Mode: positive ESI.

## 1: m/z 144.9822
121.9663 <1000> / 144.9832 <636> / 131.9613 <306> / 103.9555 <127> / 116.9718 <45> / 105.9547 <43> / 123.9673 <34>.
Reads as inorganic or metal-containing ion. Estimated probability 0.80. Retention 870 s.

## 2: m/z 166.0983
166.0978 <1000> = C8H12N3O+ precursor / 124.0870 <485> = C6H10N3+ (C2H2O lost) / 125.0811 <217> / 80.9478 <125> / 107.0614 <111> / 83.0620 <104> / 148.0878 <103> = C8H10N3+ (H2O lost) / 138.0537 <64> / 123.0909 <50> = C7H11N2+ (HNCO lost) / 121.9685 <48>.
Ion C8H12N3O+, likely [M+H]+ of C8H11N3O; structure open. A better scan would help confirm this. Estimated probability 0.76. Retention 850 s.

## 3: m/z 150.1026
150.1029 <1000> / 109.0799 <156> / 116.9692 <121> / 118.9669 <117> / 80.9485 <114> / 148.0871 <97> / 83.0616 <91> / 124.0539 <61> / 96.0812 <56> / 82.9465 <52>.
Best ion formula, uncertain: C8H12N3+. A better scan would help confirm this. Retention 867 s.

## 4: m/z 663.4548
663.4558 <1000> = C42H64O4P+ precursor / 495.2675 <640> = C30H40O4P+ / 327.0786 <417> / 607.3985 <390> / 383.1418 <376> = C22H24O4P+ / 496.2701 <354> / 439.2059 <306> / 551.3300 <249> = C34H48O4P+ / 608.3969 <219> = C38H57O4P+• / 552.3306 <158>.
Likely Tris(2,4-di-tert-butylphenyl)phosphate, CC(C)(C)c1ccc(OP(=O)(Oc2ccc(C(C)(C)C)cc2C(C)(C)C)Oc2ccc(C(C)(C)C)cc2C(C)(C)C)c(C(C)(C)C)c1 (C42H63O4P, [M+H]+). Likely class: Organic phosphoric acids and derivatives. A better scan would help confirm this. Estimated probability 0.77. Retention 864 s.
Possible structures for C42H63O4P [M+H]+ (probability): Tris(2,4-di-tert-butylphenyl)phosphate, CC(C)(C)c1ccc(OP(=O)(Oc2ccc(C(C)(C)C)cc2C(C)(C)C)Oc2ccc(C(C)(C)C)cc2C(C)(C)C)c(C(C)(C)C)c1 0.77 | tris(3,5-ditert-butylphenyl) phosphate, CC(C)(C)c1cc(OP(=O)(Oc2cc(C(C)(C)C)cc(C(C)(C)C)c2)Oc2cc(C(C)(C)C)cc(C(C)(C)C)c2)cc(C(C)(C)C)c1 0.03 | something else 0.20

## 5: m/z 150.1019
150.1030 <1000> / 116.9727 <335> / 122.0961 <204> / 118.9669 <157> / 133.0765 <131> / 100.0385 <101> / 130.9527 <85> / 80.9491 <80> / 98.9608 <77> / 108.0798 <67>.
Best ion formula, uncertain: C8H12N3+. A better scan would help confirm this. Retention 856 s.

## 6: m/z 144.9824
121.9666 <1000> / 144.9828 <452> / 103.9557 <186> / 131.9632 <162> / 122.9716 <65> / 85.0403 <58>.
Reads as inorganic or metal-containing ion. A better scan would help confirm this. Estimated probability 0.78. Retention 870 s.

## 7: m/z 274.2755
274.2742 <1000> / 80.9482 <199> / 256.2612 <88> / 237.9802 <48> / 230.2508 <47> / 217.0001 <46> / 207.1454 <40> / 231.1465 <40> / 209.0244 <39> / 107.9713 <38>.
Best ion formula, uncertain: C16H36NO2+. A better scan would help confirm this. Retention 868 s.

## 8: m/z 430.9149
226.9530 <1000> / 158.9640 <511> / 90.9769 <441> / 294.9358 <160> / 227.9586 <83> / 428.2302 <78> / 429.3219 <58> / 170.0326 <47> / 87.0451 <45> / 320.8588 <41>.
Reads as inorganic or metal-containing ion. Estimated probability 0.80. Retention 873 s.

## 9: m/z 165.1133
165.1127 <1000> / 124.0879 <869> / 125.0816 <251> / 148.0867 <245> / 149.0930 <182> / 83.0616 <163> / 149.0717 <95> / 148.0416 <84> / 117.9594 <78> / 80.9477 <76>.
Composition C8H13N4+; not identified further. A better scan would help confirm this. Retention 867 s.

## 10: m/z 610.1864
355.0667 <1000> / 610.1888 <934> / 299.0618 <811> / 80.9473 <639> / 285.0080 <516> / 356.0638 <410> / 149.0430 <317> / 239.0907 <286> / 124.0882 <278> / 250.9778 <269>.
Reads as siloxane background ion. A better scan would help confirm this. Estimated probability 0.93. Retention 853 s.

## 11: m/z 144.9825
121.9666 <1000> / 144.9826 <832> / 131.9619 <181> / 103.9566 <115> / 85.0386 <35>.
Reads as inorganic or metal-containing ion. Estimated probability 0.80. Retention 867 s.

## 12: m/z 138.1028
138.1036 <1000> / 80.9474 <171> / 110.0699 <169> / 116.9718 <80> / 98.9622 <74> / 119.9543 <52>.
Ion C7H12N3+, likely [M+H]+ of C7H11N3; structure open. Retention 856 s.

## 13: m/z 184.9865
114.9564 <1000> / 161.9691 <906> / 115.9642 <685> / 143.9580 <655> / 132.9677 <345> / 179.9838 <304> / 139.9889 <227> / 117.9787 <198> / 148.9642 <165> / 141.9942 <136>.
Reads as inorganic or metal-containing ion. Estimated probability 0.80. Retention 861 s.

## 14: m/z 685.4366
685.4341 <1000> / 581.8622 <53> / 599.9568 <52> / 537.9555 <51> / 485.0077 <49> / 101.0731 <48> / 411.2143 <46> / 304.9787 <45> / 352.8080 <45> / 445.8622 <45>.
Composition C42H63NaO4P+; not identified further. Another ion of the same compound would help confirm this. Retention 861 s.

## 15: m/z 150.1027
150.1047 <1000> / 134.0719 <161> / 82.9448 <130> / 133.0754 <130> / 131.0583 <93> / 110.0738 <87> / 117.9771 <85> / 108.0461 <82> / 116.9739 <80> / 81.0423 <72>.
Precursor loses NH3 to 133.0754. Low-mass fragments fit 133.0754 C8H9N2+. Formula: undetermined. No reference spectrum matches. Retention 868 s.

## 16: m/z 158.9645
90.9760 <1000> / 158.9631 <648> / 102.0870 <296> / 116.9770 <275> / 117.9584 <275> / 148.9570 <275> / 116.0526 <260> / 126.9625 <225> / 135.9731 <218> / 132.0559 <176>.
Reads as inorganic or metal-containing ion. Estimated probability 0.65. Retention 850 s.

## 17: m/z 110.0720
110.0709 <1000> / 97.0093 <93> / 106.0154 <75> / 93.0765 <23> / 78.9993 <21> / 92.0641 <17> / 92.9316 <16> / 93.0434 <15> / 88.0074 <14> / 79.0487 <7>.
Ion C5H8N3+, likely [M+H]+ of C5H7N3; structure open. Retention 873 s.

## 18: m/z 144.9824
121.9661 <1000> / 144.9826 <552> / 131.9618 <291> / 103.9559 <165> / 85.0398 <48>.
Reads as inorganic or metal-containing ion. Estimated probability 0.80. Retention 873 s.

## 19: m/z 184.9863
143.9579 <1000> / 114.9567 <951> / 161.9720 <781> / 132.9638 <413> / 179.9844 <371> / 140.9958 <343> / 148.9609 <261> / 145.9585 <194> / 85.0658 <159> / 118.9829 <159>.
Reads as inorganic or metal-containing ion. Estimated probability 0.80. Retention 851 s.

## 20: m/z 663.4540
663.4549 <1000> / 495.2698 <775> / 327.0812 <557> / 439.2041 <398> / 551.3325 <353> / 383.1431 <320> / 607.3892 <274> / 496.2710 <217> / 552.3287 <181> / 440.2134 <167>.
Composition C42H64O4P+; not identified further. A better scan would help confirm this. Retention 863 s.

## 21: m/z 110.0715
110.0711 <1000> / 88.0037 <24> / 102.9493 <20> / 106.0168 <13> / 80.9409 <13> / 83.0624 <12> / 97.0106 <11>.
Ion C5H8N3+, likely [M+H]+ of C5H7N3; structure open. Retention 874 s.

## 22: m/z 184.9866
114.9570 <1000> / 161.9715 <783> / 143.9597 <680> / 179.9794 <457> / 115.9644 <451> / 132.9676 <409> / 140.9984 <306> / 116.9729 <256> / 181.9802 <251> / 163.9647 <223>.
Reads as inorganic or metal-containing ion. Estimated probability 0.80. Retention 849 s.

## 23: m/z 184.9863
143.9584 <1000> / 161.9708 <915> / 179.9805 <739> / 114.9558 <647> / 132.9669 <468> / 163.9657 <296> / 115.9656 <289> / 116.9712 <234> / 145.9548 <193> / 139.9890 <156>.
Reads as inorganic or metal-containing ion. Estimated probability 0.80. Retention 858 s.

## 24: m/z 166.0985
166.0974 <1000> = C8H12N3O+ precursor / 124.0877 <675> = C6H10N3+ (C2H2O lost) / 125.0821 <314> / 148.0880 <111> / 81.0423 <97> / 83.0602 <92> = C4H7N2+ (C4H5NO lost) / 123.0918 <69> = C7H11N2+ (HNCO lost) / 126.0735 <63> / 107.0630 <57> / 134.9638 <57>.
Ion C8H12N3O+, likely [M+H]+ of C8H11N3O; structure open. A better scan would help confirm this. Estimated probability 0.77. Retention 849 s.
Possible structures for C8H11N3O [M+H]+ (probability): N-(2,5-dimethylpyrimidin-4-yl)acetamide, CC(=O)Nc1nc(C)ncc1C (in silico) 0.07 | CC(=O)Nc1cnc(C)nc1C (in silico) 0.03 | CC(=O)Nc1nc(C)cnc1C (in silico) 0.03 | something else 0.87

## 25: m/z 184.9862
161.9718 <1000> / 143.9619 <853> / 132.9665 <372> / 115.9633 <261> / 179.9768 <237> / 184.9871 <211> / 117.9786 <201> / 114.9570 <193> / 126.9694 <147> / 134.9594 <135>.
Reads as inorganic or metal-containing ion. Estimated probability 0.80. Retention 859 s.

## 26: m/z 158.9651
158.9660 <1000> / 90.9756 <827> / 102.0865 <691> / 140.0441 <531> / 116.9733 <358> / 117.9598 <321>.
Reads as inorganic or metal-containing ion. A better scan would help confirm this. Estimated probability 0.77. Retention 848 s.

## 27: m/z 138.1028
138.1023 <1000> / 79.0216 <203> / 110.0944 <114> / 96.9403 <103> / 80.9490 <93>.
Ion C7H12N3+, likely [M+H]+ of C7H11N3; structure open. Retention 848 s.

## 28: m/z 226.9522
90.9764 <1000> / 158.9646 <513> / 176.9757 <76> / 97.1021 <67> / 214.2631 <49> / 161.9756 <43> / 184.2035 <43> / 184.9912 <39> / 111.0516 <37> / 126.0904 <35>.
Probably not a sample metabolite as such: salt cluster ion, C3HO4F3Na3+. Estimated probability 0.97. Retention 870 s.

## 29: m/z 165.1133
165.1144 <1000> = C8H13N4+ precursor / 124.0869 <535> = C6H10N3+ (C2H3N lost) / 125.0851 <146> / 148.0868 <137> = C8H10N3+ (NH3 lost) / 83.0598 <102> = C4H7N2+ (C4H6N2 lost) / 137.0689 <40> / 134.9639 <37> / 108.0829 <31> / 150.0542 <30> / 149.0665 <28>.
Composition C8H13N4+; not identified further. A better scan would help confirm this. Estimated probability 0.98. Retention 871 s.

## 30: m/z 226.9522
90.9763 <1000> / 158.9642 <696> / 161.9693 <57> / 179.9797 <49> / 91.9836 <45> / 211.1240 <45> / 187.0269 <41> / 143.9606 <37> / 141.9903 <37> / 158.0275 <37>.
Reads as inorganic or metal-containing ion. Estimated probability 0.80. Retention 871 s.

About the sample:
MS platform: maXis 4G
Run type: blank
Dataset: Nobel twin study blood plasma
